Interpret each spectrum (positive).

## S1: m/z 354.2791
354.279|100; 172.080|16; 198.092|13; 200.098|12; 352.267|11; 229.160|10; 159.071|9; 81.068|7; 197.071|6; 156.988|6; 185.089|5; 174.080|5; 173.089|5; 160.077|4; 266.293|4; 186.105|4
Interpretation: Best ion formula, uncertain: C24H36NO+. A better scan would help confirm this. Elutes at 6.0 min.

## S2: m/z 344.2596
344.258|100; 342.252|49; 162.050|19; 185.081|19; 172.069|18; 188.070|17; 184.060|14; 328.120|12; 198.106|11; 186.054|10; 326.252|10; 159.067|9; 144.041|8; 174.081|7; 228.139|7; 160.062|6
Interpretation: Best ion formula, uncertain: C22H34NO2+. A better scan would help confirm this. Elutes at 6.0 min.

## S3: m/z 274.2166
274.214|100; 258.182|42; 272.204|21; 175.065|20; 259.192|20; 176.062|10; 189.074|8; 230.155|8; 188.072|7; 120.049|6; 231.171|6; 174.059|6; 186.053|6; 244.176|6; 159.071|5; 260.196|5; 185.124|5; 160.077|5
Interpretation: The ion is C18H28NO+. A better scan would help confirm this. Elutes at 6.1 min.

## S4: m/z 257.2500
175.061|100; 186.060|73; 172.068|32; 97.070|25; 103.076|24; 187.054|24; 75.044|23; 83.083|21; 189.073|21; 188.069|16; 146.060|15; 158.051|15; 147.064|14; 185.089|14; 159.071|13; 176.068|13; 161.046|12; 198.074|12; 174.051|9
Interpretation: Best ion formula, uncertain: C16H33O2+. A better scan would help confirm this. Some main peaks are unassigned, so the spectrum may be mixed. Elutes at 6.4 min.

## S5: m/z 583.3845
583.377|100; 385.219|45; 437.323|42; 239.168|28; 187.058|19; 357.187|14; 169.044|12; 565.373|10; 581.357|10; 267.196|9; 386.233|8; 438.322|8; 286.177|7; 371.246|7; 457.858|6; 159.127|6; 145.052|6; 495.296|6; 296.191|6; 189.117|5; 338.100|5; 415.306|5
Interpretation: Likely formula C30H56O9 ([M+Na]+, ion C30H56NaO9+). A better scan would help confirm this. Elutes at 6.4 min.
Fragment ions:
  371.246 C20H35O6+
  437.323 C24H46NaO5+
  495.296 C25H44NaO8+ loss of C5H12O
  565.373 C30H54NaO8+ loss of H2O
  583.377 C30H56NaO9+ (precursor)
Ranked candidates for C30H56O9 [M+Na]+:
  CCCCCCCCCC(CC(=O)O)OC(=O)CC(CCCCCCCCC)OC1OC(C)C(O)C(O)C1O, p=0.45
  not listed, p=0.55

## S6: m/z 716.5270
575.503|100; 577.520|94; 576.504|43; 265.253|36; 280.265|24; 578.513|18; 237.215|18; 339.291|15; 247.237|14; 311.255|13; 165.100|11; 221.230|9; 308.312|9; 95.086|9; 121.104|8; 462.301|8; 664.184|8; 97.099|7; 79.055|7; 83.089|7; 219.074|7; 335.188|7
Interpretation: Probably PE 34:2, C39H74NO8P, as [M+H]+. Elutes at 6.4 min.
Fragment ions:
  79.055 C6H7+
  95.086 C7H11+
  265.253 C18H33O+
  280.265 C18H34NO+
  311.255 C19H35O3+
  339.291 C21H39O3+
  575.503 C37H67O4+
  577.520 C37H69O4+
  578.513 C36H68NO4+

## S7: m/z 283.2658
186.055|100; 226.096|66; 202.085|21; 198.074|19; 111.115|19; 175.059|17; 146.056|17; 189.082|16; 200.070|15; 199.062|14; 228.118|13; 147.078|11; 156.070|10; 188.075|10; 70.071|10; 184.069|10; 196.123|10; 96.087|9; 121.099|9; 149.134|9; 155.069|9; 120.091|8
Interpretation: Best ion formula, uncertain: C18H35O2+. A better scan would help confirm this. Some main peaks are unassigned, so the spectrum may be mixed. Elutes at 6.5 min.

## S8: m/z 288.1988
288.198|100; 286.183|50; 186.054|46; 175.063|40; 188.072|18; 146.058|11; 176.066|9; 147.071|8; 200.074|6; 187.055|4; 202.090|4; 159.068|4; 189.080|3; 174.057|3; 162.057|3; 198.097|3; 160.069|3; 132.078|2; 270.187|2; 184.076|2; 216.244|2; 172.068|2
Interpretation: Probably not a sample metabolite as such: calcium adduct ion, CaC17H30N+. Elutes at 6.6 min.

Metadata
Sample origin: Pseudomonas aeruginosa
Acquired on: microTOF LC
Preparation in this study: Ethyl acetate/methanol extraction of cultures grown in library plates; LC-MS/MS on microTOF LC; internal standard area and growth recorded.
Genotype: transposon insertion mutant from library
Extract: ethyl acetate/methanol
Strain: PA14
Title: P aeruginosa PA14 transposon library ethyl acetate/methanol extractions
